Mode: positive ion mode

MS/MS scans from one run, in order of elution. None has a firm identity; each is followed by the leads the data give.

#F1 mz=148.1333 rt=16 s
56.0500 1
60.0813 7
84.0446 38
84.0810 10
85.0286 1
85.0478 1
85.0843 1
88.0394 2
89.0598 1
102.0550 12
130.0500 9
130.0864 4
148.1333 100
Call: Composition C7H18NO2+; not identified further. May be an in-source fragment.

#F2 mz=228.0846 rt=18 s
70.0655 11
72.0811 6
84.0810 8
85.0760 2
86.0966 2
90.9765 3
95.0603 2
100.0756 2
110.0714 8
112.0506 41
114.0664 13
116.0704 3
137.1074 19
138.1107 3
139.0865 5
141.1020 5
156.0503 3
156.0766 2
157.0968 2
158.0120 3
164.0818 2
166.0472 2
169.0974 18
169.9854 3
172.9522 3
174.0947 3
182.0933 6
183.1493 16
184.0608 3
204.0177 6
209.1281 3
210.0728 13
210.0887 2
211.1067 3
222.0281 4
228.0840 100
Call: Composition C8H15NNaO5+; not identified further. Another ion of the same compound would help confirm this.

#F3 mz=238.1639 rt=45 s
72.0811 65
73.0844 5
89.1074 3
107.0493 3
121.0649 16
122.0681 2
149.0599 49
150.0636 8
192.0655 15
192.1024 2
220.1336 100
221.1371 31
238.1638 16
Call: Ion C13H21N2O2+, likely [M+H]+ of C13H20N2O2; structure open. The selected precursor is its M+1 isotope peak.

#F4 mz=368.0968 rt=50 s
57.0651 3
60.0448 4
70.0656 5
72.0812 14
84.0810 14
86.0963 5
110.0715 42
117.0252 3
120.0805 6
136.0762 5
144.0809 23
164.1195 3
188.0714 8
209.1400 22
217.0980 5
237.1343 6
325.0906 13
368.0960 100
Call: Losses from the precursor: HNCO to 325.0906. Fragments with one fitting formula: 144.0809 C10H10N+, 136.0762 C8H10NO+, 120.0805 C8H10N+, 86.0963 C5H12N+, 84.0810 C5H10N+, 72.0812 C4H10N+, 70.0656 C4H8N+, 60.0448 C2H6NO+. Often a marker: 84.0810 (lysine or pipecolate immonium); isomers are possible. Formula: undetermined. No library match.

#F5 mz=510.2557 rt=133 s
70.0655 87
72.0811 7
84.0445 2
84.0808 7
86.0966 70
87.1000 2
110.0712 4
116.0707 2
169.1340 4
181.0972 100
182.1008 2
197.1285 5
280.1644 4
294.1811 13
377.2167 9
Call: Tentative composition C23H36N5O8+.
Fragment ions: 294.1811 C15H24N3O3+; 280.1644 C14H22N3O3+; 197.1285 C10H17N2O2+; 181.0972 C9H13N2O2+; 169.1340 C9H17N2O+; 110.0712 C5H8N3+; 86.0966 C5H12N+; 84.0808 C5H10N+; 72.0811 C4H10N+; 70.0655 C4H8N+

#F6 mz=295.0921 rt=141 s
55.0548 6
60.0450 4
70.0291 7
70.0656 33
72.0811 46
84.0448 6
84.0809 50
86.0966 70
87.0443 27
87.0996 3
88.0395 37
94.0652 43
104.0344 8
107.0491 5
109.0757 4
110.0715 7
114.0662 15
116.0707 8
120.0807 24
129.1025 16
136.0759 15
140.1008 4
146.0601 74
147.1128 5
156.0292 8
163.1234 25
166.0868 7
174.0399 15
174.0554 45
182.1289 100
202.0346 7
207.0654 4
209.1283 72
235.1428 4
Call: Ion C13H15N2O6+, likely [M+H]+ of C13H14N2O6; structure open. This scan alone may not settle the call.
Chance of each structure for C13H14N2O6 [M+H]+: Nc1ccccc1C(=O)CC(NC(=O)CC(=O)O)C(=O)O (in silico) 0.12; none of these 0.88
Fragment ions: 207.0654 C11H11O4+; 202.0346 C7H8NO6+; 174.0554 C10H8NO2+; 174.0399 C6H8NO5+; 166.0868 C9H12NO2+; 163.1234 C10H15N2+; 156.0292 C6H6NO4+; 146.0601 C9H8NO+; 136.0759 C8H10NO+; 120.0807 C8H10N+; 116.0707 C5H10NO2+; 109.0757 C6H9N2+; 107.0491 C7H7O+; 104.0344 C3H6NO3+; 94.0652 C6H8N+; 88.0395 C3H6NO2+; 87.0443 C4H7O2+; 84.0809 C5H10N+; 84.0448 C4H6NO+; 72.0811 C4H10N+; 70.0656 C4H8N+; 70.0291 C3H4NO+; 60.0450 C2H6NO+; 55.0548 C4H7+

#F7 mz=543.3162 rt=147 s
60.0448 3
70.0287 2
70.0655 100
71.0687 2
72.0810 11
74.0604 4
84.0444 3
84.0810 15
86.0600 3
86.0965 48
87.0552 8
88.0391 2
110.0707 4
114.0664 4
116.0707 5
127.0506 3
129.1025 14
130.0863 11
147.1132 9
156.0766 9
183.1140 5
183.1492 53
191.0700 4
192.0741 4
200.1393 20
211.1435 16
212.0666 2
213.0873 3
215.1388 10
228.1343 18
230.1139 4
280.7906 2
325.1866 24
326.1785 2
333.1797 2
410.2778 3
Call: Ion C24H43N6O8+, likely [M+H]+ of C24H42N6O8; structure open. This scan alone may not settle the call.
Fragment ions: 230.1139 C9H16N3O4+; 228.1343 C10H18N3O3+; 215.1388 C10H19N2O3+; 211.1435 C11H19N2O2+; 200.1393 C9H18N3O2+; 183.1492 C10H19N2O+; 183.1140 C9H15N2O2+; 156.0766 C6H10N3O2+; 147.1132 C6H15N2O2+; 130.0863 C6H12NO2+; 129.1025 C6H13N2O+; 116.0707 C5H10NO2+; 114.0664 C4H8N3O+; 110.0707 C5H8N3+; 87.0552 C3H7N2O+; 86.0965 C5H12N+; 84.0810 C5H10N+; 74.0604 C3H8NO+; 72.0810 C4H10N+; 70.0655 C4H8N+

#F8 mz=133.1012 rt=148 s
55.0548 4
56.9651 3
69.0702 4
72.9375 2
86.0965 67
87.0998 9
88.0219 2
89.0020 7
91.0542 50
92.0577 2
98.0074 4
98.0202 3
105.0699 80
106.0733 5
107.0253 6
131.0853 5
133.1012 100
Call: Losses from the precursor: C2H4 to 105.0699, C3H6 to 91.0542. Fragments with one fitting formula: 131.0853 C10H11+, 105.0699 C8H9+, 91.0542 C7H7+, 55.0548 C4H7+. Often a marker: 91.0542 (benzyl or tropylium); isomers are possible. Formula: undetermined. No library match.
